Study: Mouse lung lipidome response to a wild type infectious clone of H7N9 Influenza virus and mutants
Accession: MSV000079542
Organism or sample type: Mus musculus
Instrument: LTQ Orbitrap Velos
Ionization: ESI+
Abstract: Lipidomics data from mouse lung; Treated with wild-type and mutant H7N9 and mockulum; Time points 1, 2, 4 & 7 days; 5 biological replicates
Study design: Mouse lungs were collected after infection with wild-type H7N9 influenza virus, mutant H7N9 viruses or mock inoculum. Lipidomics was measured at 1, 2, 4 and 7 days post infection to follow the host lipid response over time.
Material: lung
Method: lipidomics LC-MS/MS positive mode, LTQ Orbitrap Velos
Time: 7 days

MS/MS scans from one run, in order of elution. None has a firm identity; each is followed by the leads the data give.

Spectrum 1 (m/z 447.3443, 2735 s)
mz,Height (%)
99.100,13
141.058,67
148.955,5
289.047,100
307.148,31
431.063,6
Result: Best ion formula, uncertain: C28H47O4+. A better scan would help confirm this. Much of the strong signal is not assigned to this ion.

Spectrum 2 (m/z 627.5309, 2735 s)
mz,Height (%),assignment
91.054,24,C7H7+
93.069,15,C7H9+
95.085,41,C7H11+
97.101,13,C7H13+
105.069,18,C8H9+
107.085,9,C8H11+
109.101,21,C8H13+
111.116,7,C8H15+
117.069,8,C9H9+
119.085,26,C9H11+
121.101,10,C9H13+
123.116,12,C9H15+
131.085,10,C10H11+
133.100,21,C10H13+
135.116,6,C10H15+
137.132,6,C10H17+
145.100,7,C11H13+
147.116,9,C11H15+
157.101,7,C12H13+
161.131,6,C12H17+
171.116,7,C13H15+
185.131,5,C14H17+
203.178,20,C15H23+
267.267,6,C18H35O+
269.225,6,C20H29+
341.303,100,C21H41O3+
395.313,10,C24H43O4+
627.531,32,C41H71O4+ precursor
Result: Best ion formula, uncertain: C41H71O4+.

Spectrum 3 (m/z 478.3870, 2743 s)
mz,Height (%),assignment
97.065,33,C6H9O+
100.112,100,
103.067,16,
115.922,15,
127.111,33,C8H15O+
149.022,68,C8H5O3+
184.073,26,C9H12O4+•
185.233,16,
285.093,17,
341.721,17,
352.180,15,
419.852,22,
460.398,15,
463.239,15,
Result: Best ion formula, uncertain: C29H52NO4+. A better scan would help confirm this. Estimated probability 0.84.

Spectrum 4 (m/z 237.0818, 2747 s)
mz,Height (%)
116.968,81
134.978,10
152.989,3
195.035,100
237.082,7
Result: Likely calcium adduct ion: CaC8H21O3S+. Estimated probability 0.93.

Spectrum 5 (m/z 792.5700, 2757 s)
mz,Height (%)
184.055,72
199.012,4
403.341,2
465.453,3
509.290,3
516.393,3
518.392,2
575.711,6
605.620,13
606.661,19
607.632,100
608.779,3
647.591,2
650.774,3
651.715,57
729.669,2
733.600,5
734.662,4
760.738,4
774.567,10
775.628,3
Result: Best ion formula, uncertain: C42H83NO10P+. Much of the strong signal is not assigned to this ion.

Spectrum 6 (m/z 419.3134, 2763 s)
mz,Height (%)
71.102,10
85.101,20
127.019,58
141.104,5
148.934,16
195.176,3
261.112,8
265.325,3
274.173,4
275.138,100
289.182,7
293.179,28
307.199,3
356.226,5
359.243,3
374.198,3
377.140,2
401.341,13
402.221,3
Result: Best ion formula, uncertain: C26H43O4+. A better scan would help confirm this. Much of the strong signal is not assigned to this ion.

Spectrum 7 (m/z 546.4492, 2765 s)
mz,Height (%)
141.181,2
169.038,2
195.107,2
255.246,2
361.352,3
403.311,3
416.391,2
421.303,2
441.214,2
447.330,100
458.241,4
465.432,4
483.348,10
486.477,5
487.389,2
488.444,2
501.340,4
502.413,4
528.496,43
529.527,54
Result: Best ion formula, uncertain: C34H60NO4+. A better scan would help confirm this.

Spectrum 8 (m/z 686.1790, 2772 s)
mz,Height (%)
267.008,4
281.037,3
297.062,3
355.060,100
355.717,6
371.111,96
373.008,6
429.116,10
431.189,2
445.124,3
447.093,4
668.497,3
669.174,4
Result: Reads as siloxane background ion. A better scan would help confirm this. Estimated probability 0.93.

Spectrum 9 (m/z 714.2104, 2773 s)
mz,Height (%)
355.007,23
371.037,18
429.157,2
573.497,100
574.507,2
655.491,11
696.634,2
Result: Reads as siloxane background ion. A better scan would help confirm this. Estimated probability 0.93.

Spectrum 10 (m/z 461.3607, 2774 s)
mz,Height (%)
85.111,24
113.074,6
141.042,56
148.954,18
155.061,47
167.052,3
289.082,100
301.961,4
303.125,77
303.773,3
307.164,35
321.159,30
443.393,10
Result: Best ion formula, uncertain: C29H49O4+. This ion alone may not settle the call. Much of the strong signal is not assigned to this ion.

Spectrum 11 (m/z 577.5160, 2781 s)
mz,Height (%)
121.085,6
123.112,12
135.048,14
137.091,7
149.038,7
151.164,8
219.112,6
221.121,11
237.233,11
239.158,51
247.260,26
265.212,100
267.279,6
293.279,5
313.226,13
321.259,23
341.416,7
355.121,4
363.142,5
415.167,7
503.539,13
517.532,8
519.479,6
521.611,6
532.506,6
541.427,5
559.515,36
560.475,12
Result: Composition C37H69O4+; not identified further. A better scan would help confirm this.

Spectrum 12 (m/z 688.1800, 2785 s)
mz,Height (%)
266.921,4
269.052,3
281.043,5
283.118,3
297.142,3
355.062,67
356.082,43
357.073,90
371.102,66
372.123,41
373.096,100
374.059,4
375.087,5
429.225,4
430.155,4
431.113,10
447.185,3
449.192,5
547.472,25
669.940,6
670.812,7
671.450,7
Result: Reads as siloxane background ion. A better scan would help confirm this. Estimated probability 0.93.

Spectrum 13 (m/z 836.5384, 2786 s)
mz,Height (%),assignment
91.054,13,C7H7+
93.070,11,C7H9+
95.085,17,C7H11+
97.101,8,C7H13+
105.070,9,C8H9+
107.085,6,C8H11+
109.101,11,C8H13+
117.069,10,C9H9+
119.085,12,C9H11+
120.966,9,
121.101,7,C9H13+
123.117,6,C9H15+
131.085,12,C10H11+
133.101,8,C10H13+
143.085,5,C11H11+
145.101,9,C11H13+
147.116,6,C11H15+
155.010,4,C3H8O5P+
159.116,6,C12H15+
184.072,36,C5H15NO4P+
207.997,44,
267.267,5,C18H35O+
341.304,24,C21H41O3+
354.298,5,C21H40NO3+
385.275,6,
650.517,6,
651.532,100,
748.492,5,
Result: Tentatively the lipid PS 40:6 (C46H78NO10P, [M+H]+). Estimated probability 0.69.

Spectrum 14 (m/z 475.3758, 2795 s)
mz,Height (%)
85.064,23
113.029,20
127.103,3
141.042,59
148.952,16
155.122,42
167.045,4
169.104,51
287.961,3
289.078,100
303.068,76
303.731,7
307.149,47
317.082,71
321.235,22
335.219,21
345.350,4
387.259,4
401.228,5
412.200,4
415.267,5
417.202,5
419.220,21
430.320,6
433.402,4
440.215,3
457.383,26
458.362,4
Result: Best ion formula, uncertain: C30H51O4+. A better scan would help confirm this. Much of the strong signal is not assigned to this ion.

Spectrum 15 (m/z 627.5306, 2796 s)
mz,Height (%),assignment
91.054,21,C7H7+
93.070,14,C7H9+
95.085,37,C7H11+
97.064,4,C6H9O+
97.101,13,C7H13+
105.069,21,C8H9+
107.085,10,C8H11+
109.101,25,C8H13+
111.116,6,C8H15+
117.069,11,C9H9+
119.085,27,C9H11+
121.101,11,C9H13+
123.116,11,C9H15+
131.085,10,C10H11+
133.100,19,C10H13+
137.132,5,C10H17+
145.101,6,C11H13+
147.116,11,C11H15+
157.100,7,C12H13+
161.132,6,C12H17+
171.116,5,C13H15+
175.147,4,C13H19+
203.178,21,C15H23+
267.267,6,C18H35O+
269.224,5,C20H29+
341.303,100,C21H41O3+
395.313,10,C24H43O4+
627.530,29,C41H71O4+ precursor
Result: Best ion formula, uncertain: C41H71O4+.
